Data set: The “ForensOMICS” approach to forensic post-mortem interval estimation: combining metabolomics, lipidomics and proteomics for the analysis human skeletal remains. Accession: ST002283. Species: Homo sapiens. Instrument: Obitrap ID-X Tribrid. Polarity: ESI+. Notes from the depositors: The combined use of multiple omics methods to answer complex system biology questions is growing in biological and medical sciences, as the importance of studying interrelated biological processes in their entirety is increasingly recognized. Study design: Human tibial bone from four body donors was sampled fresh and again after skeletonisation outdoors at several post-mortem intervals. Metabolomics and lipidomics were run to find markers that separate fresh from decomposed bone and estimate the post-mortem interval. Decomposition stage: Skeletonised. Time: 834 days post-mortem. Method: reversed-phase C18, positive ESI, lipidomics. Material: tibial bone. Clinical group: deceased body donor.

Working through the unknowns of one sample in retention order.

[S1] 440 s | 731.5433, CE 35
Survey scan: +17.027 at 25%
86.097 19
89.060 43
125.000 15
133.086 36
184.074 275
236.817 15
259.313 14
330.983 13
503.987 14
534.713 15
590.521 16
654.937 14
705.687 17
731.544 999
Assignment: Small ions: 89.060 C4H9O2+, 86.097 C5H12N+. Often a marker: 89.060 (polyethylene glycol unit); isomers are possible.

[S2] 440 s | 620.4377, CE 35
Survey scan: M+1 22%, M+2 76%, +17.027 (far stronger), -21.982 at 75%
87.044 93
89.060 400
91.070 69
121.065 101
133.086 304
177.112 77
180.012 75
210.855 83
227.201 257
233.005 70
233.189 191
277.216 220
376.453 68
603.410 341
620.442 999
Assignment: Mass differences fit NH3 to 603.410. Small ions: 121.065 C8H9O+, 89.060 C4H9O2+, 87.044 C4H7O2+. Often a marker: 89.060 (polyethylene glycol unit); isomers are possible. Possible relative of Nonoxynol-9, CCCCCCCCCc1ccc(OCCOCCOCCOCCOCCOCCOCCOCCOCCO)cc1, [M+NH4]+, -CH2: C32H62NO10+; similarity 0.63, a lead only.

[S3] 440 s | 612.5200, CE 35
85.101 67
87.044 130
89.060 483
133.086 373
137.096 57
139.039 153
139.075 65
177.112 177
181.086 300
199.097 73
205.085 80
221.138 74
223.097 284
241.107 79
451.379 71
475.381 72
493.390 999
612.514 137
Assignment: Small ions: 139.039 C7H7O3+, 137.096 C9H13O+, 89.060 C4H9O2+, 87.044 C4H7O2+, 85.101 C6H13+. Often a marker: 89.060 (polyethylene glycol unit); isomers are possible. The spectrum may be mixed.

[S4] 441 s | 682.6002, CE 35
80.054 68
85.101 106 C6H13+
87.044 150 C4H7O2+
89.060 999
90.063 134
97.101 88 C7H13+
117.091 95 C6H13O2+
133.086 539
175.096 86 C8H15O4+
177.112 211
178.116 75
221.138 99
443.403 71
473.836 69
497.275 70
653.439 76
665.462 112
682.592 100 precursor
Assignment: Best ion formula, uncertain: C41H80NO6+.

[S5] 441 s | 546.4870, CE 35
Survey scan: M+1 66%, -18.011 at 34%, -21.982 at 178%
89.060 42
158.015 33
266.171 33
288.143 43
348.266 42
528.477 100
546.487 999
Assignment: Best ion formula, uncertain: C33H65NNaO3+. This ion alone may not settle the call.

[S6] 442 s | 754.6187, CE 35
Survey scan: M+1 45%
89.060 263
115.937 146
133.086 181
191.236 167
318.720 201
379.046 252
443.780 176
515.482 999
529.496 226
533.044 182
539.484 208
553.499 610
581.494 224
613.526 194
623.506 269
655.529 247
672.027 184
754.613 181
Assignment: Best ion formula, uncertain: C44H84NO8+. This scan alone may not settle the call.

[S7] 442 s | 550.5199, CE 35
73.028 202 C3H5O2+
85.101 131 C6H13+
87.044 157 C4H7O2+
89.060 999
90.063 109
133.086 625
177.112 266
236.012 104
250.253 359 C17H32N+
252.982 98
262.253 943 C18H32N+
264.270 140
279.690 81
316.180 125
532.509 287 C35H66NO2+
Assignment: Tentatively the lipid Cer 35:2;O2 (C35H67NO3, [M+H]+). The spectrum may be mixed.

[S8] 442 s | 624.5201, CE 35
85.101 167 C6H13+
87.044 102 C4H7O2+
89.060 999
90.063 97
113.023 141 C5H5O3+
117.882 85
133.086 510
141.091 88 C8H13O2+
177.112 215
197.154 628 C12H21O2+
207.102 702 C12H15O3+
221.138 109
235.096 207 C13H15O4+
253.107 281 C13H17O5+
309.169 111 C17H25O5+
478.753 84
505.389 187
617.504 92
Assignment: Best ion formula, uncertain: C37H70NO6+. This spectrum alone may not be enough to confirm it. The spectrum may be mixed.

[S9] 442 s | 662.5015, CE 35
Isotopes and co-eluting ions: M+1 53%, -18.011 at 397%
89.060 26
124.907 21
126.150 23
136.062 999 C5H6N5+
264.269 58 C18H34N+
329.835 22
432.324 20
626.586 29
662.501 540 precursor
Assignment: Best ion formula, uncertain: C40H64N5O3+.

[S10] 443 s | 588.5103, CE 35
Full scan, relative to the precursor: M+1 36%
89.059 9
102.066 6 C3H8N3O+
133.086 9
510.473 5
553.473 7 C36H61N2O2+
570.500 20 C36H64N3O2+
588.510 999 precursor
Assignment: Best ion formula, uncertain: C36H66N3O3+.

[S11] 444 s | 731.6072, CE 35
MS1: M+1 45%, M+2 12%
86.097 86 C5H12N+
125.001 54 C2H6O4P+
184.075 999 C12H10NO+
731.613 36 precursor
Assignment: Ion formula C41H84N2O6P+; adduct and structure open. This scan alone may not settle the call.

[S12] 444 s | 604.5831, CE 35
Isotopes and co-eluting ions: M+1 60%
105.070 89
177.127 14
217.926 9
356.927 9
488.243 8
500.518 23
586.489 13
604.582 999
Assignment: Small ions: 105.070 C8H9+. Ranked ion formulas (unconfirmed): C43H74N+ (47% of fragment height).

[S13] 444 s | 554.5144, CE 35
73.028 106 C3H5O2+
85.101 121 C6H13+
87.044 157 C4H7O2+
89.060 726
97.101 99 C7H13+
103.039 195 C4H7O3+
131.070 76 C6H11O3+
133.086 485
177.112 158
241.216 112 C15H29O2+
252.269 158 C17H34N+
264.269 999 C18H34N+
282.280 88 C18H36NO+
327.201 210
341.181 116
509.405 164
518.495 145
536.504 259 C34H66NO3+
Assignment: Best ion formula, uncertain: C34H68NO4+. This ion alone may not settle the call. The spectrum may be mixed.

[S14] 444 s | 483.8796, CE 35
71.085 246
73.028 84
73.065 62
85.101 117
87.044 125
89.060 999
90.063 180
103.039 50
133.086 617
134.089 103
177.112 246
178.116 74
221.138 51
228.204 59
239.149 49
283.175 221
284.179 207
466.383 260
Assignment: Small ions: 103.039 C4H7O3+, 89.060 C4H9O2+, 87.044 C4H7O2+, 85.101 C6H13+, 73.065 C4H9O+, 73.028 C3H5O2+, 71.085 C5H11+. Often a marker: 89.060 (polyethylene glycol unit); isomers are possible. The spectrum may be mixed.

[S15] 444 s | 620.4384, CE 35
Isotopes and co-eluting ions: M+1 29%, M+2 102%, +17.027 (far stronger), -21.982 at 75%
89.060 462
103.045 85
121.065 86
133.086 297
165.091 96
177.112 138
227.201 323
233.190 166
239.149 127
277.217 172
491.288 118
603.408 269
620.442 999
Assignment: Small ions: 121.065 C8H9O+, 89.060 C4H9O2+. Often a marker: 89.060 (polyethylene glycol unit); isomers are possible. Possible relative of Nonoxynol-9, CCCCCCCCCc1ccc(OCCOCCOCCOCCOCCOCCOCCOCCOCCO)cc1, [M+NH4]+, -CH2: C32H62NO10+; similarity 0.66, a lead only.

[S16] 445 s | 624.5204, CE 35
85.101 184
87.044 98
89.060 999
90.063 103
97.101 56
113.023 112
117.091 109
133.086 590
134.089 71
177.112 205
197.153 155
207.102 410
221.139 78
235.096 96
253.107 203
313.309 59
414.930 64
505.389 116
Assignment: Small ions: 117.091 C6H13O2+, 113.023 C5H5O3+, 97.101 C7H13+, 89.060 C4H9O2+, 87.044 C4H7O2+, 85.101 C6H13+. Often a marker: 89.060 (polyethylene glycol unit); isomers are possible. The spectrum may be mixed.

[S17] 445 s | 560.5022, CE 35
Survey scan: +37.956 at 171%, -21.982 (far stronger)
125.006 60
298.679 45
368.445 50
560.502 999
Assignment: Ion formula C34H67NNaO3+; adduct and structure open. This ion alone may not settle the call.

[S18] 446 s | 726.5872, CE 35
85.101 55 C6H13+
87.044 83 C4H7O2+
89.060 357
90.063 38
97.101 26
117.091 53 C6H13O2+
133.086 247
134.089 31
139.076 57 C8H11O2+
151.076 294 C9H11O2+
177.112 126
221.139 42
515.483 999 C35H63O2+
539.484 36
557.492 61
581.493 45 C39H65O3+
599.504 37
623.502 55 C41H67O4+
Assignment: Best ion formula, uncertain: C42H80NO8+. The spectrum may be mixed.

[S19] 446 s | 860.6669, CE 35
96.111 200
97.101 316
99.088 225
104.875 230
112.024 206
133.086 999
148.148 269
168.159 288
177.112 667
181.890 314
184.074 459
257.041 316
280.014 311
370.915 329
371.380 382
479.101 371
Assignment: Small ions: 97.101 C7H13+.

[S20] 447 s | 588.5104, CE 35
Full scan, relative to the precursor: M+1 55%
89.060 6
552.486 5
570.500 16 C36H64N3O2+
588.510 999 precursor
Assignment: Best ion formula, uncertain: C36H66N3O3+.

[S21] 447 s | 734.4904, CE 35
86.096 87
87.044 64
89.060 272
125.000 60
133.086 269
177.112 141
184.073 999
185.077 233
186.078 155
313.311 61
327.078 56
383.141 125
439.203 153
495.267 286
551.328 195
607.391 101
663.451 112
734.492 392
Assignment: Small ions: 89.060 C4H9O2+, 87.044 C4H7O2+, 86.096 C5H12N+. Often a marker: 89.060 (polyethylene glycol unit); isomers are possible. The spectrum may be mixed.

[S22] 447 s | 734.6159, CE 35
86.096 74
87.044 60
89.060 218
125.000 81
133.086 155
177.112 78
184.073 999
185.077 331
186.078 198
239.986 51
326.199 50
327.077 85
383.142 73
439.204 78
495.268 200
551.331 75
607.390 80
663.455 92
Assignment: Small ions: 89.060 C4H9O2+, 87.044 C4H7O2+, 86.096 C5H12N+. Often a marker: 89.060 (polyethylene glycol unit); isomers are possible. The spectrum may be mixed.

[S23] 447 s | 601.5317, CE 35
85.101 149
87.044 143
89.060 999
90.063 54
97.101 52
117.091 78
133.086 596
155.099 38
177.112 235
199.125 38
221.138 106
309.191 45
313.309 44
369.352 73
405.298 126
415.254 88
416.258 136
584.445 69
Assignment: Small ions: 117.091 C6H13O2+, 97.101 C7H13+, 89.060 C4H9O2+, 87.044 C4H7O2+, 85.101 C6H13+. Often a marker: 89.060 (polyethylene glycol unit); isomers are possible. The spectrum may be mixed.

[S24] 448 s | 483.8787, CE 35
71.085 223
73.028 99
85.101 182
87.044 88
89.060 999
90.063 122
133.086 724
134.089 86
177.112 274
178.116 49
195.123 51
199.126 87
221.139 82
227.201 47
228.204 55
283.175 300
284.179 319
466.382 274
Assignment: Small ions: 89.060 C4H9O2+, 87.044 C4H7O2+, 85.101 C6H13+, 73.028 C3H5O2+, 71.085 C5H11+. Often a marker: 89.060 (polyethylene glycol unit); isomers are possible. The spectrum may be mixed.

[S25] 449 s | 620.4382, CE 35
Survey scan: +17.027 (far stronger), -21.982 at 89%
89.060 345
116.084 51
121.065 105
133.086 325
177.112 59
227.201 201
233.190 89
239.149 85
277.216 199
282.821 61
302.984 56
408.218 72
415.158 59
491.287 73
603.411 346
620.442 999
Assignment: Mass differences fit NH3 to 603.411. Small ions: 121.065 C8H9O+, 89.060 C4H9O2+. Often a marker: 89.060 (polyethylene glycol unit); isomers are possible. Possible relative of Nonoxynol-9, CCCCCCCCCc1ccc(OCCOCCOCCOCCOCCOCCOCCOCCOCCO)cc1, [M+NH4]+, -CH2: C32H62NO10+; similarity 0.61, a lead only.
